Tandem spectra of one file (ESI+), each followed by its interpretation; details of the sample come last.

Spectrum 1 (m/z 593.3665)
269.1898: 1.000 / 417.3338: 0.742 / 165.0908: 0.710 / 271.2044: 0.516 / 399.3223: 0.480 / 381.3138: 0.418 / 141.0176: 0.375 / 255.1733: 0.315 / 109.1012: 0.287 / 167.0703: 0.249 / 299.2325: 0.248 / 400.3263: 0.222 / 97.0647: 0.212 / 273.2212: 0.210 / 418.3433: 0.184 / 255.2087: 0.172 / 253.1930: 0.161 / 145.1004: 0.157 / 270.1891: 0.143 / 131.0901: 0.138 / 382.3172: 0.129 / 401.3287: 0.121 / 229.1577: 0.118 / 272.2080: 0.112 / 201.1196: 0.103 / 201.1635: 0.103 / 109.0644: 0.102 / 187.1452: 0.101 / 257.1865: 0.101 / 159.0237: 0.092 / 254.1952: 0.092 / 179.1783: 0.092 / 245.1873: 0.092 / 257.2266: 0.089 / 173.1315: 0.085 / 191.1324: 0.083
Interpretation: Precursor loses C6H8O6 to 417.3338. Small ions: 109.1012 C8H13+. Observed at 6.1 min.

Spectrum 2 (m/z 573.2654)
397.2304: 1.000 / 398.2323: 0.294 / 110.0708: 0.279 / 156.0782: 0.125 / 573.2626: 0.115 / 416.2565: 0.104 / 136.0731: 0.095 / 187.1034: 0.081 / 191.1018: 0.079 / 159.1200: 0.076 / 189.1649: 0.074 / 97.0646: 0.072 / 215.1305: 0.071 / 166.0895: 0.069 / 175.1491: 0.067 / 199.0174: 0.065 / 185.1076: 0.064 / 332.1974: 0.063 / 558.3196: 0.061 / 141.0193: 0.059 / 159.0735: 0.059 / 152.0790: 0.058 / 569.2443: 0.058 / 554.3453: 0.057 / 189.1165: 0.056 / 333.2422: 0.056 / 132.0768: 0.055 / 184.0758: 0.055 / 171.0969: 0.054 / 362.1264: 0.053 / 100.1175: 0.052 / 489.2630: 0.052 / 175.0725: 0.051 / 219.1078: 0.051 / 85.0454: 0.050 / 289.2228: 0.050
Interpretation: Ion formula probably C29H42NaO10+. Much of the strong signal is not assigned to this ion. Observed at 5.8 min.

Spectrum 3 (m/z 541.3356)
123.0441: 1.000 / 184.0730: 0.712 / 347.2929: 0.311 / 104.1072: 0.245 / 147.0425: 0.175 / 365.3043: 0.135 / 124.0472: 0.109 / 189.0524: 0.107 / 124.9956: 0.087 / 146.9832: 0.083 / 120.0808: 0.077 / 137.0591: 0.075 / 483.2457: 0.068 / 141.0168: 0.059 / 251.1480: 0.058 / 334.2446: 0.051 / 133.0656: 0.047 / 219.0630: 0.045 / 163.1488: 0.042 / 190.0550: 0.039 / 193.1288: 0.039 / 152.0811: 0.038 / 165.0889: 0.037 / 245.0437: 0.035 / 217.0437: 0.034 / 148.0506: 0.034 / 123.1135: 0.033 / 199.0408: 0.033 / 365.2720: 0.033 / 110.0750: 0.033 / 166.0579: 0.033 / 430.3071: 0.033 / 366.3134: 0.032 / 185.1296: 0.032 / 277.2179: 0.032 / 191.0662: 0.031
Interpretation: Precursor loses C6H8O6 to 365.3043. Small ions: 120.0808 C8H10N+, 104.1072 C5H14NO+. Observed at 6.5 min.

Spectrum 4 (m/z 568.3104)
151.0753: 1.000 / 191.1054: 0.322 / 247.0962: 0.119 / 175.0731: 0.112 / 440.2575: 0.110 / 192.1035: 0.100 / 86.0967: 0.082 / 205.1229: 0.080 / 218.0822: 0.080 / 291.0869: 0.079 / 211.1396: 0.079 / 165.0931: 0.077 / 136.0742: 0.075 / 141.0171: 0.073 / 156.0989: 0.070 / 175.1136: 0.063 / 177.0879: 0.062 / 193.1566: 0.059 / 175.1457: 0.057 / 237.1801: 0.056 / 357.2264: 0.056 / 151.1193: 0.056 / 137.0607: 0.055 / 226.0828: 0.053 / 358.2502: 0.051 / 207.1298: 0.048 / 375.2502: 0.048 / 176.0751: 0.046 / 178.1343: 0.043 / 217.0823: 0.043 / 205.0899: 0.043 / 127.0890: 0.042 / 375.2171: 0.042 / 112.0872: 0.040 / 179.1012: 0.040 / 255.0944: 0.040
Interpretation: Ion formula probably C29H46NO10+. Observed at 5.8 min.
Annotated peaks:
- 375.2502 C23H35O4+
- 375.2171 C22H31O5+
- 357.2264 C19H33O6+
- 291.0869 C15H15O6+
- 247.0962 C14H15O4+
- 218.0822 C12H12NO3+
- 205.1229 C13H17O2+
- 191.1054 C12H15O2+
- 151.0753 C9H11O2+
- 141.0171 C6H5O4+
- 137.0607 C8H9O2+

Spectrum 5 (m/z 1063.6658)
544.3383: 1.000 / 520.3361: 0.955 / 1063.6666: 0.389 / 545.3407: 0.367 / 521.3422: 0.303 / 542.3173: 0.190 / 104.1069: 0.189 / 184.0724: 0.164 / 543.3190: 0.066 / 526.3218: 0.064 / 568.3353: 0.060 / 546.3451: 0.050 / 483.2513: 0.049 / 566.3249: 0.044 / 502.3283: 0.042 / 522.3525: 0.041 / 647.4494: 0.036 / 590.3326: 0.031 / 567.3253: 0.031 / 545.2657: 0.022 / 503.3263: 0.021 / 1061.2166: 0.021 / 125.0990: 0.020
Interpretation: Ion formula probably C52H100N2NaO14P2+. The selected precursor is its M+2 isotope peak. Observed at 6.5 min.

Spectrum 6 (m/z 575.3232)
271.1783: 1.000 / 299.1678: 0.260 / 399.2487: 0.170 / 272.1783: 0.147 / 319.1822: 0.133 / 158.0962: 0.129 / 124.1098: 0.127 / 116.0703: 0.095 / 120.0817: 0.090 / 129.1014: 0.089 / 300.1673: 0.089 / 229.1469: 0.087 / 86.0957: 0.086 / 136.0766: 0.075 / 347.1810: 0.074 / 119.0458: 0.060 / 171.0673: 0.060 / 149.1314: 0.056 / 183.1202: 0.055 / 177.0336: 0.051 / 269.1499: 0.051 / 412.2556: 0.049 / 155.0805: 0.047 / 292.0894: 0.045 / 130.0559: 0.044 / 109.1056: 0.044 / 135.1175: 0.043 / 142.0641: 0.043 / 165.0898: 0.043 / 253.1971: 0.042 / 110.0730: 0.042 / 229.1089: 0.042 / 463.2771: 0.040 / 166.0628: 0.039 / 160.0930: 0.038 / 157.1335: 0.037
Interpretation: Small ions: 158.0962 C11H12N+, 136.0766 C8H10NO+, 120.0817 C8H10N+, 116.0703 C5H10NO2+, 86.0957 C5H12N+. Observed at 6.0 min.

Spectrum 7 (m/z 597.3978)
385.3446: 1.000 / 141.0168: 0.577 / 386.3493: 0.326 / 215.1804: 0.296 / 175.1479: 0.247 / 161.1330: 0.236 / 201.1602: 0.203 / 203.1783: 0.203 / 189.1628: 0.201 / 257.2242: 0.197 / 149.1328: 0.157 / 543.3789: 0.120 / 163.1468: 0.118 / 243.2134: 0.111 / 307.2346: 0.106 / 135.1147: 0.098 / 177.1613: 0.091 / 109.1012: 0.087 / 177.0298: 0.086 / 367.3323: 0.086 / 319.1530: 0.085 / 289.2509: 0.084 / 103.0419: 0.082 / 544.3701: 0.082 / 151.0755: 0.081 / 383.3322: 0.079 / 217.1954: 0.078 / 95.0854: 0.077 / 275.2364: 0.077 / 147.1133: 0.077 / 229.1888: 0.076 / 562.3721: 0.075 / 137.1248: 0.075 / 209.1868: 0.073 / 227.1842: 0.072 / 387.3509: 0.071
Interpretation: Likely formula C33H56O9 ([M+H]+, ion C33H57O9+). Observed at 6.2 min.
Annotated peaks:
- 385.3446 C27H45O+
- 383.3322 C27H43O+
- 319.1530 C18H23O5+
- 289.2509 C20H33O+
- 275.2364 C19H31O+
- 257.2242 C19H29+
- 217.1954 C16H25+
- 215.1804 C16H23+
- 203.1783 C15H23+
- 189.1628 C14H21+
- 175.1479 C13H19+
- 163.1468 C12H19+
- 161.1330 C12H17+
- 151.0755 C9H11O2+
- 149.1328 C11H17+
- 141.0168 C6H5O4+
- 109.1012 C8H13+
- 95.0854 C7H11+

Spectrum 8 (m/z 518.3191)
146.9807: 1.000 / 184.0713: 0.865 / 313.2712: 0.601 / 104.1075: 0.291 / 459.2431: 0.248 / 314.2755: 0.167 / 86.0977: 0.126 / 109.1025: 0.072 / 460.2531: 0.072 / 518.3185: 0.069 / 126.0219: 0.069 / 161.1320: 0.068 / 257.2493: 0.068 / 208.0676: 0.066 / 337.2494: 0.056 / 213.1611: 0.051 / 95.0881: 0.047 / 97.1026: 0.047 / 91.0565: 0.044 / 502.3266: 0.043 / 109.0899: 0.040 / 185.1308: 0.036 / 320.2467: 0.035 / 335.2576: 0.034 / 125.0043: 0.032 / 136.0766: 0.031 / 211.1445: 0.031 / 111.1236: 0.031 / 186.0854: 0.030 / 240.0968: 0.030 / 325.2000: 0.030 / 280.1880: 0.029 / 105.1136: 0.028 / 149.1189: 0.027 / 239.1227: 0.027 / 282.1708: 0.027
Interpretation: A weak lead: LPC 16:0, C24H50NO7P, [M+Na]+. Observed at 6.6 min.
Annotated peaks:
- 518.3185 precursor
- 313.2712 C19H37O3+
- 161.1320 C12H17+
- 146.9807 C2H5NaO4P+
- 104.1075 C5H14NO+

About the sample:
Source: Mus musculus
MS platform: maXis
Preparation in this study: Frozen tissue extracted with methanol-water (7:3), sulfadimethoxine internal standard; reverse phase C18 LC, ESI positive, maXis Impact HD QTOF.
Sample: health: healthy; background: antibiotic treated (ampicillin, vancomycin, neomycin, metronidazole); extract: methanol-water (7:3); treatment: vehicle gavage; method: C18 reverse phase, ESI positive, maXis Impact HD; material: ileum
Dataset: Antibiotic Mice All Tissue
Accession: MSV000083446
